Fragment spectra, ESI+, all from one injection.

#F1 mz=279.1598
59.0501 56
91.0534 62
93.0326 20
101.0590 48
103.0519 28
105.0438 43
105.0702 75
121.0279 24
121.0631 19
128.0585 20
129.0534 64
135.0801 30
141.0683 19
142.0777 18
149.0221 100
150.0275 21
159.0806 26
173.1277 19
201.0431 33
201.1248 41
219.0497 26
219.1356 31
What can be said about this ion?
Ion formula probably C16H23O4+. A better scan would help confirm this. RT = 3.6 min.
Assigned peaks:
59.0501 C3H7O+
91.0534 C7H7+ (C9H16O4 lost)
93.0326 C6H5O+ (C10H18O3 lost)
101.0590 C5H9O2+ (C11H14O2 lost)
105.0702 C8H9+ (C8H14O4 lost)
121.0279 C7H5O2+ (C9H18O2 lost)
129.0534 C6H9O3+ (C10H14O lost)
135.0801 C9H11O+ (C7H12O3 lost)
142.0777 C11H10+•
149.0221 C8H5O3+ (C8H18O lost)
159.0806 C11H11O+ (C5H12O3 lost)

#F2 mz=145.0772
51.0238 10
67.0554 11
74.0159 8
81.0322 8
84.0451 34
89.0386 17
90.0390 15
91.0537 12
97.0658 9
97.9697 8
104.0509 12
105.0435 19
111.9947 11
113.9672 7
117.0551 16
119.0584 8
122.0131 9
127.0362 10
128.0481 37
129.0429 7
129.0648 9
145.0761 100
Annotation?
Ion formula C9H9N2+; adduct and structure open. RT = 3.7 min

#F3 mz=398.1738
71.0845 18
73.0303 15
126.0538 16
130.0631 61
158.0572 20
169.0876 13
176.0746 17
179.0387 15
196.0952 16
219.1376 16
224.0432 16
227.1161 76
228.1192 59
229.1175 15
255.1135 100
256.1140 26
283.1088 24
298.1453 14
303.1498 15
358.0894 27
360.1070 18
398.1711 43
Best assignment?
Likely formula C21H23N3O5 ([M+H]+, ion C21H24N3O5+). A better scan would help confirm this. RT = 3.2 min.
Assigned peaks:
71.0845 C5H11+
126.0538 C6H8NO2+
169.0876 C12H11N+•
196.0952 C10H14NO3+
219.1376 C14H19O2+ (C7H5N3O3 lost)
224.0432 C9H8N2O5+•
227.1161 C14H15N2O+ (C7H9NO4 lost)
229.1175 C10H17N2O4+ (C11H7NO lost)
255.1135 C15H15N2O2+ (C6H9NO3 lost)
283.1088 C16H15N2O3+ (C5H9NO2 lost)
303.1498 C20H19N2O+ (CH5NO4 lost)
398.1711 C21H24N3O5+ precursor

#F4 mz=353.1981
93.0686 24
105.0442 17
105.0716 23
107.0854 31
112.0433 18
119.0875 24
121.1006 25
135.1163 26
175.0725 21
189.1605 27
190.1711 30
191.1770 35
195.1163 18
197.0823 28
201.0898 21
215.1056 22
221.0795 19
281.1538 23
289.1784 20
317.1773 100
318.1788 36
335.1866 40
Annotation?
Ion formula probably C17H30NaO6+. The call may need more than this one scan. RT = 3.4 min.
Assigned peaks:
93.0686 C7H9+
107.0854 C8H11+
121.1006 C9H13+
135.1163 C10H15+
175.0725 C9H12NaO2+ (C8H18O4 lost)
190.1711 C14H22+•
195.1163 C15H15+ (C2H15NaO6 lost)
215.1056 C14H15O2+ (C3H15NaO4 lost)
221.0795 C10H14NaO4+ (C7H16O2 lost)
289.1784 C16H26NaO3+ (CH2O2 + H2O lost)

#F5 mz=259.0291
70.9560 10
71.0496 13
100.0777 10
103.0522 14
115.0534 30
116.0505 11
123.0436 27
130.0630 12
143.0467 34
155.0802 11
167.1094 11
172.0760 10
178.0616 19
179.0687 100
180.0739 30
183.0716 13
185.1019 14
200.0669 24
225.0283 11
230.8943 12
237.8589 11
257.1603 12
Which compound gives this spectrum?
Ion formula probably C10H11O6S+. Much of the strong signal is not assigned to this ion. RT = 3.0 min

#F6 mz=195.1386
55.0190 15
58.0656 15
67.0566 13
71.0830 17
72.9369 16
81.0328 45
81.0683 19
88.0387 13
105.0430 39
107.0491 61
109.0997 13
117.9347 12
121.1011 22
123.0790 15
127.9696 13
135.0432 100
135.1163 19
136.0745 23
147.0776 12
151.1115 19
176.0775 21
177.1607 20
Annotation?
Ion formula C12H19O2+; adduct and structure open. A better scan would help confirm this. Much of the strong signal is not assigned to this ion. RT = 3.9 min

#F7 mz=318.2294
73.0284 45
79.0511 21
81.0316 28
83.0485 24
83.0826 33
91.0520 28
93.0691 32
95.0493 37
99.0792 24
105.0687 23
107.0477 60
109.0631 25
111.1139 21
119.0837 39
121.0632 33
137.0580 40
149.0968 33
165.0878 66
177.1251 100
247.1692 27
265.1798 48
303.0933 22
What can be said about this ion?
Ion formula probably C16H32NO5+. A better scan would help confirm this. Much of the strong signal is not assigned to this ion. RT = 3.2 min

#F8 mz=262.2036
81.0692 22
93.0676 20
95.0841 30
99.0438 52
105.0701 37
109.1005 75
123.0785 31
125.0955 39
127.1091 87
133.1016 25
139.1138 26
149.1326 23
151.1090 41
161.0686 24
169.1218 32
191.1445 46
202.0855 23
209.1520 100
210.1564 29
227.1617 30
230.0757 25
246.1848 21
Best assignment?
Ion formula probably C13H28NO4+. RT = 2.8 min

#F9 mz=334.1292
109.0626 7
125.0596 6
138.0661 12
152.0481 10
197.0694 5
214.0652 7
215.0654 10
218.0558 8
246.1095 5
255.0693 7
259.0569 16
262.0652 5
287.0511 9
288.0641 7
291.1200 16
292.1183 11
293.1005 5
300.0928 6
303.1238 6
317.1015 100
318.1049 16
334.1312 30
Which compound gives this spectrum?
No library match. Tentative formulas, best first: C17H20NO6+, score 0.81. Under C17H20NO6+: fragments: 317.1015 C17H17O6+, 293.1005 C15H17O6+, 292.1183 C15H18NO5+, 291.1200 C16H19O5+, 152.0481 C11H6N+, 125.0596 C7H9O2+. Precursor loses HNCO to 291.1200. RT = 3.5 min

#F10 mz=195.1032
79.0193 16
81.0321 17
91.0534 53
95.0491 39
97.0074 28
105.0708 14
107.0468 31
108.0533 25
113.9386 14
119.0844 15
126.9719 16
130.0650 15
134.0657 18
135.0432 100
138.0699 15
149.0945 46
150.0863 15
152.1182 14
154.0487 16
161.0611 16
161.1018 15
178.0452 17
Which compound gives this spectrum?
Likely formula C11H14O3 ([M+H]+, ion C11H15O3+). Much of the strong signal is not assigned to this ion. RT = 3.1 min

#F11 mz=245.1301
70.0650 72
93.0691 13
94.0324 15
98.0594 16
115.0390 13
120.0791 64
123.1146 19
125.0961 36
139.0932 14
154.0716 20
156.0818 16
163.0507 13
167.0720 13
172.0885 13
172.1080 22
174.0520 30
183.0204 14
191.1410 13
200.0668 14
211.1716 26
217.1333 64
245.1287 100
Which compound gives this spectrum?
Ion formula C14H17N2O2+; adduct and structure open. Much of the strong signal is not assigned to this ion. RT = 2.6 min

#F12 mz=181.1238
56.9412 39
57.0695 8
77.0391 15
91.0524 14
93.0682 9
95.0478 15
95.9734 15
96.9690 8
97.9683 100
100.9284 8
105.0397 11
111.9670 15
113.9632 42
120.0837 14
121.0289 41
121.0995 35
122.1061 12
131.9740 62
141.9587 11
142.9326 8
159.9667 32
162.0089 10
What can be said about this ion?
Likely formula C11H16O2 ([M+H]+, ion C11H17O2+). Much of the strong signal is not assigned to this ion. RT = 3.3 min

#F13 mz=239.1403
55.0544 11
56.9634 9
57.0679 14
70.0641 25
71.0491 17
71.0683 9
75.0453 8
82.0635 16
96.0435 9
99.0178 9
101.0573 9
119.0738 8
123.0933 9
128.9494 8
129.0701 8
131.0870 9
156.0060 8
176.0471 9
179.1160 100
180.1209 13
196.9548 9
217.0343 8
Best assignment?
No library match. Formula: undetermined. Precursor loses C2H4O2 to 179.1160. Fragments with one fitting formula: 129.0701 C10H9+, 55.0544 C4H7+. RT = 2.6 min

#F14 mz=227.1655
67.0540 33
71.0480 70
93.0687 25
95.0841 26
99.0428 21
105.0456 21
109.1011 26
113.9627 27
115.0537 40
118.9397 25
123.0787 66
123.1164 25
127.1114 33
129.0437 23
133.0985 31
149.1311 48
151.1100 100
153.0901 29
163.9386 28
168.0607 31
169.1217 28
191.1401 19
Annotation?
Ion formula C13H23O3+; adduct and structure open. Much of the strong signal is not assigned to this ion. RT = 2.8 min

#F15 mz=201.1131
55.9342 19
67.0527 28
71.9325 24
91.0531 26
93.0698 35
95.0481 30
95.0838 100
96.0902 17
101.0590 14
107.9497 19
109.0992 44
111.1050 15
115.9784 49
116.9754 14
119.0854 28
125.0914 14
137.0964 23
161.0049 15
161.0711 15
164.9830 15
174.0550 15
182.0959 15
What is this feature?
Likely formula C10H16O4 ([M+H]+, ion C10H17O4+). Much of the strong signal is not assigned to this ion. RT = 3.6 min

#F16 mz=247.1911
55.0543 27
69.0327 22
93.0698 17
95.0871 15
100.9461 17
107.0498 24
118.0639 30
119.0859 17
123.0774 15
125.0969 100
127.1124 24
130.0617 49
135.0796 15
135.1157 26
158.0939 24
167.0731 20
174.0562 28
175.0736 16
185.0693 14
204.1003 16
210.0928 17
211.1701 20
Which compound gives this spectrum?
Ion formula probably C13H27O4+. A better scan would help confirm this. RT = 2.6 min

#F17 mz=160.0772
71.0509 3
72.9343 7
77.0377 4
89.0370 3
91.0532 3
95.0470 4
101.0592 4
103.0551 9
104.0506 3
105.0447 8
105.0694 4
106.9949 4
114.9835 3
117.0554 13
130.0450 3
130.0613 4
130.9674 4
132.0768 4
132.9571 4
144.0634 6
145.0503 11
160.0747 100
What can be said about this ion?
Likely formula C10H9NO ([M+H]+, ion C10H10NO+). RT = 2.5 min

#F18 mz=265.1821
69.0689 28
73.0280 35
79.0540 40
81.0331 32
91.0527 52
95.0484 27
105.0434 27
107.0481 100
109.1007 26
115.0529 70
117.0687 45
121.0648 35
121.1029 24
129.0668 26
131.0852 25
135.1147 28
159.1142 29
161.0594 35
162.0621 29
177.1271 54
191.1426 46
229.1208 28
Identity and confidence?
Ion formula C16H25O3+; adduct and structure open. RT = 3.2 min

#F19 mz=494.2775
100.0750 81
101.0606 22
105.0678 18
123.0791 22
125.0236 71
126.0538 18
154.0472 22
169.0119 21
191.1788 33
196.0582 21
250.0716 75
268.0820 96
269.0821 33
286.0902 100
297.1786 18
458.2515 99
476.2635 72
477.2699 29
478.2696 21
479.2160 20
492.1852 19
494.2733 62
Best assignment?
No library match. Tentative formulas, best first: C26H40NO8+, score 0.62; C24H41NNaO8+, score 0.10. Under C26H40NO8+: fragment formulas: 476.2635 C26H38NO7+, 458.2515 C26H36NO6+, 286.0902 C12H16NO7+, 268.0820 C12H14NO6+, 250.0716 C12H12NO5+, 191.1788 C14H23+, 169.0119 C7H5O5+, 126.0538 C6H8NO2+, 125.0236 C6H5O3+, 123.0791 C8H11O+, 101.0606 C5H9O2+, 100.0750 C5H10NO+. Precursor loses H2O to 476.2635, 2 H2O to 458.2515. RT = 3.2 min

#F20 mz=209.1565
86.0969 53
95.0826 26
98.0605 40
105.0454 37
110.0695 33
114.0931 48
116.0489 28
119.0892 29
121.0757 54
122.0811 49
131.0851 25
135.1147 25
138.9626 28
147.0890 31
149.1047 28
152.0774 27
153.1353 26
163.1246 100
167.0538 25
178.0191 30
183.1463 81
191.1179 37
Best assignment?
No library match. Formula: undetermined. RT = 2.7 min

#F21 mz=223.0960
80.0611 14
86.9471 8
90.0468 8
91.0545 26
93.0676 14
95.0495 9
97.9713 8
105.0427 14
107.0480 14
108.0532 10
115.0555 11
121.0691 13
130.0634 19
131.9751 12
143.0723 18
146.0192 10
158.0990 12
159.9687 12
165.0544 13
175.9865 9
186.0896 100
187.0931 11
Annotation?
Ion formula probably C10H16NaO4+. This ion alone may not settle the call. RT = 3.5 min

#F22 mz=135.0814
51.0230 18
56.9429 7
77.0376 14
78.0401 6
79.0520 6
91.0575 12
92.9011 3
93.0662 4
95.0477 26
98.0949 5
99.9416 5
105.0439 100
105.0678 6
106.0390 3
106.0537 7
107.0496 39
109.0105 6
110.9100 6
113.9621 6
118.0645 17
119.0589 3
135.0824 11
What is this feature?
Ion formula C9H11O+; adduct and structure open. A better scan would help confirm this. Much of the strong signal is not assigned to this ion. RT = 3.7 min

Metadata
Source: Stachybotrys
Mass spectrometer: Xevo G2 Q-Tof
Study: Stachybotrys at
Repository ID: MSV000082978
